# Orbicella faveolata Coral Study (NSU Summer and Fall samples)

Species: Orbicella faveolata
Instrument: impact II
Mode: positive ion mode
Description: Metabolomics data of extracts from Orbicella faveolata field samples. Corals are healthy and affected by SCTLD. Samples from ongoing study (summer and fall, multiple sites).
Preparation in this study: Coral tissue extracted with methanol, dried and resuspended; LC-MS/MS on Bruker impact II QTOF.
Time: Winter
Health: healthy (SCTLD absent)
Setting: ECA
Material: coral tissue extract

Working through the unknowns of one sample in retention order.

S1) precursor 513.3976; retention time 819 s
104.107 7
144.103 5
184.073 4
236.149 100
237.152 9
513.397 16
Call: By mass alone: 144.103 C7H14NO2+, 104.107 C5H14NO+.

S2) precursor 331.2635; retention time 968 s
79.054 17 C6H7+
81.070 31 C6H9+
91.055 25 C7H7+
93.070 26 C7H9+
95.086 33 C7H11+
105.070 25 C8H9+
107.085 22 C8H11+
109.101 18 C8H13+
119.086 29 C9H11+
121.102 22 C9H13+
133.101 27 C10H13+
147.118 16
161.133 17 C12H17+
331.264 100 C22H35O2+ precursor
Call: Tentatively the lipid FA 22:4;O (C22H36O3, [M+H-H2O]+). Confidence 0.83.

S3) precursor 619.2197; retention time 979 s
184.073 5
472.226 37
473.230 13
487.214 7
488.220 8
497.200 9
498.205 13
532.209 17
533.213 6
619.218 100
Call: Tentative composition C35H31N4O7+. Confidence 0.51.

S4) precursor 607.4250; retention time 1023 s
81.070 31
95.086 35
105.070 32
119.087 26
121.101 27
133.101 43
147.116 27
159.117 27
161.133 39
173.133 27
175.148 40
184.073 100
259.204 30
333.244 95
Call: By mass alone: 173.133 C13H17+, 161.133 C12H17+, 159.117 C12H15+, 133.101 C10H13+, 121.101 C9H13+, 105.070 C8H9+, 95.086 C7H11+, 81.070 C6H9+.

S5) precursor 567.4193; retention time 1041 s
93.070 26 C7H9+
105.070 18 C8H9+
107.086 27 C8H11+
119.086 43 C9H11+
121.101 65 C9H13+
131.086 18 C10H11+
133.101 20 C10H13+
135.117 48 C10H15+
145.101 28 C11H13+
147.081 32 C10H11O+
157.101 19 C12H13+
173.133 17 C13H17+
565.279 100
567.418 46 C40H55O2+ precursor
Call: Tentative composition C40H55O2+. Class: Prenol lipids. Confidence 0.70.
Ranked candidates for C40H54O2 [M+H]+: Eschscholtzxanthin, CC(C=CC=CC(C)=CC=CC(C)=CC=C1C(C)=CC(O)CC1(C)C)=CC=CC(C)=CC=C1C(C)=CC(O)CC1(C)C (0.21) | CC(C=CC=C(C)C=CC1C(C)=CC=CC1(C)C)=CC=CC=C(C)C=CC=C(C)C(=O)CC1=C(C)CC(O)CC1(C)C (in silico) (0.03) | other (0.76)

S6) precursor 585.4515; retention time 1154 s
81.070 13 C6H9+
93.070 16 C7H9+
95.085 18 C7H11+
119.085 11 C9H11+
121.101 15 C9H13+
131.085 10 C10H11+
133.101 10 C10H13+
135.117 10 C10H15+
145.101 11 C11H13+
233.190 13 C16H25O+
307.226 21 C19H31O3+
335.259 38 C21H35O3+
567.439 10 C37H59O4+
585.449 100 C37H61O5+ precursor
Call: Tentative composition C37H61O5+.

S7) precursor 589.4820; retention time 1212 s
81.070 19 C6H9+
83.086 9 C6H11+
95.085 22 C7H11+
97.102 8 C7H13+
107.085 8 C8H11+
109.101 15 C8H13+
119.085 10 C9H11+
121.101 14 C9H13+
133.101 11 C10H13+
135.116 13 C10H15+
309.243 23 C19H33O3+
337.274 21 C21H37O3+
571.469 22
589.480 100 C37H65O5+ precursor
Call: Tentative composition C37H65O5+.

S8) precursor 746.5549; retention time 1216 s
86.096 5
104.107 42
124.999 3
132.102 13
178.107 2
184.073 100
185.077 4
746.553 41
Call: By mass alone: 132.102 C6H14NO2+, 104.107 C5H14NO+, 86.096 C5H12N+. Often a marker: 104.107 (choline); isomers are possible.

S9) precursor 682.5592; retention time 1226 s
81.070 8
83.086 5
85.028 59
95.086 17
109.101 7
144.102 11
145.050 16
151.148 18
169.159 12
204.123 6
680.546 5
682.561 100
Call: Ranked ion formulas (unconfirmed): C40H76NO7+ (score 0.45, explains 100%). By mass alone: 169.159 C11H21O+, 151.148 C11H19+, 144.102 C7H14NO2+, 109.101 C8H13+, 95.086 C7H11+, 85.028 C4H5O2+, 83.086 C6H11+, 81.070 C6H9+.

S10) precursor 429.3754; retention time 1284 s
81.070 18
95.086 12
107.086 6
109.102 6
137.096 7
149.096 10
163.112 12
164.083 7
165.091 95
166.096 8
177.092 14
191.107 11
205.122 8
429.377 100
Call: By mass alone: 163.112 C11H15O+, 137.096 C9H13O+, 109.102 C8H13+, 95.086 C7H11+, 81.070 C6H9+.

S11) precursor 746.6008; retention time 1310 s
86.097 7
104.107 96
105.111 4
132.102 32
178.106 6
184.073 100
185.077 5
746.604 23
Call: By mass alone: 132.102 C6H14NO2+, 104.107 C5H14NO+, 86.097 C5H12N+. Often a marker: 104.107 (choline); isomers are possible.

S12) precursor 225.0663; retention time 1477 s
96.938 3
179.061 100 C12H7N2+
180.063 15
207.057 25
225.065 3 C13H9N2O2+ precursor
Call: [M+H]+ of C13H8N2O2; best candidate, uncertain: phenazine-1-carboxylic acid, O=C(O)c1cccc2nc3ccccc3nc12. This spectrum alone may not be enough to confirm it. Confidence 0.56.
Ranked candidates for C13H8N2O2 [M+H]+: phenazine-1-carboxylic acid, O=C(O)c1cccc2nc3ccccc3nc12 (0.56) | other (0.44)
